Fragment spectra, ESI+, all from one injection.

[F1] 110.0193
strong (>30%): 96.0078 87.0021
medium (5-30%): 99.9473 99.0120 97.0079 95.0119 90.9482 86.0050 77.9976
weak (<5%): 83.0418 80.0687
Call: Likely magnesium adduct ion: MgC2H7O2Na+. RT 10.7 min.

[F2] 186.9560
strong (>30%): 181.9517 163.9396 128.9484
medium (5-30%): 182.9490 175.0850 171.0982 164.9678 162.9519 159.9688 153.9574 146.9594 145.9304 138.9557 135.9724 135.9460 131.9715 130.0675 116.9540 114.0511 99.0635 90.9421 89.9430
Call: Likely inorganic or metal-containing ion. A better scan would help confirm this. RT 10.9 min.

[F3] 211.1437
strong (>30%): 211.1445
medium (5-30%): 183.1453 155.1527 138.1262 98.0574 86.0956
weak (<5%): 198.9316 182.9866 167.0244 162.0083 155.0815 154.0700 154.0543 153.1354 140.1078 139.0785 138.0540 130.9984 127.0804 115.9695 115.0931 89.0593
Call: [M+H]+ of C11H18N2O2; a weak lead is Cyclo(proline-leucine), CC(C)CC1NC(=O)C2CCCN2C1=O or something close to it. RT 10.9 min.

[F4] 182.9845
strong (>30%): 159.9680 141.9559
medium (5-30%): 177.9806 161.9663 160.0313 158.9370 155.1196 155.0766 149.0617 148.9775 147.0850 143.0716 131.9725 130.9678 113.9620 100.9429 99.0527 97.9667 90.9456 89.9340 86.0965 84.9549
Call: Likely inorganic or metal-containing ion. A better scan would help confirm this. RT 11.0 min.

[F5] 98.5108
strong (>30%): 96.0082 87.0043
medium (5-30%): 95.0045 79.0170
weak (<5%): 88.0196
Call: No confident formula. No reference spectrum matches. RT 11.1 min.

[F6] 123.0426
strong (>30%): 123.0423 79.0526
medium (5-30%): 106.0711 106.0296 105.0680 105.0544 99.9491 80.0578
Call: Neutral losses: CO2 to 79.0526. No confident formula. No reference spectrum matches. RT 11.3 min.

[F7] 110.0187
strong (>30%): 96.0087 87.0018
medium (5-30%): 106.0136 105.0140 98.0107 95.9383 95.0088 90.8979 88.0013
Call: Likely magnesium adduct ion: MgC2H7O2Na+. A better scan would help confirm this. RT 11.4 min.

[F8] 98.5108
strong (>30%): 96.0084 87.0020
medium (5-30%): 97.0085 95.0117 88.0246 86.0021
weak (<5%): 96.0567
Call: No confident formula. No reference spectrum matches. RT 12.3 min.

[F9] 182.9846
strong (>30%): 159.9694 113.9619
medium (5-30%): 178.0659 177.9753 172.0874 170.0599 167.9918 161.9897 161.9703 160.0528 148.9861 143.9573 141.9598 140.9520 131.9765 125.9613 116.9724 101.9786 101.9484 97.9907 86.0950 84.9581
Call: Likely inorganic or metal-containing ion. A better scan would help confirm this. RT 12.3 min.

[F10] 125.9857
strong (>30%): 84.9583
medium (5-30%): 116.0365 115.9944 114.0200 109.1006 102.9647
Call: Likely calcium adduct ion: CaC3H4NO2+. A better scan would help confirm this. RT 12.3 min.

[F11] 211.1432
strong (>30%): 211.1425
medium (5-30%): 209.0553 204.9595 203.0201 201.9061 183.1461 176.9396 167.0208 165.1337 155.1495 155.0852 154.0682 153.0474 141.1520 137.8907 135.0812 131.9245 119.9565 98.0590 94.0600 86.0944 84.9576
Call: Likely formula C11H18N2O2 ([M+H]+, ion C11H19N2O2+). RT 12.4 min.

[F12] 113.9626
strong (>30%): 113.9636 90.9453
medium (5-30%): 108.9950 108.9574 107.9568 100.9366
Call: Likely iron adduct ion: FeC2H4NO+. A better scan would help confirm this. RT 12.4 min.

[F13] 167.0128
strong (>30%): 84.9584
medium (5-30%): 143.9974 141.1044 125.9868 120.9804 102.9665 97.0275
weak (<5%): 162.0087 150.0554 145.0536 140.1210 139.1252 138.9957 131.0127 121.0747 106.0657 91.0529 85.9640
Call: Likely inorganic or metal-containing ion. RT 12.4 min.

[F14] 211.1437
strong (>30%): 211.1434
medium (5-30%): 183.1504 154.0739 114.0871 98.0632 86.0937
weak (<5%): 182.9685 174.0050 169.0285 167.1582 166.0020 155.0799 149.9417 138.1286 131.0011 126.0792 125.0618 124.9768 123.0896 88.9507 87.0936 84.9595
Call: The ion is C11H19N2O2+. RT 12.7 min.

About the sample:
Organism listed for the study: Homo sapiens
Instrument: maXis
Preparation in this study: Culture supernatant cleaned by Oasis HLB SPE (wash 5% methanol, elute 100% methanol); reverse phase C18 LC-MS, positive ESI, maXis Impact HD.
Material: culture supernatant
Medium: reinforced clostridial medium
Method: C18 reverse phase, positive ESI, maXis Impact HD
Strain: Clostridiales bacterium 4 1 37FAA
Setting: anaerobic
Extract: SPE, 100% methanol elution
Title: HMP cultures full set
